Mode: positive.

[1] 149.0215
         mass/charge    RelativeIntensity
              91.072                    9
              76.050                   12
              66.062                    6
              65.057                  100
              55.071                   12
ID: Tentative composition C8H5O3+. This scan alone may not settle the call. Much of the strong signal is not assigned to this ion. Retention 153 s.

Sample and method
Species: Antarctic bacteria
Instrument: Agilent QTOF
Sample metadata: treatment: untreated control; medium: YEME
Data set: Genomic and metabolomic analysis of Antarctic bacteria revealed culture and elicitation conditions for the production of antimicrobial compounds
Tags: Metabolome, Antarctic, Bacteria
MassIVE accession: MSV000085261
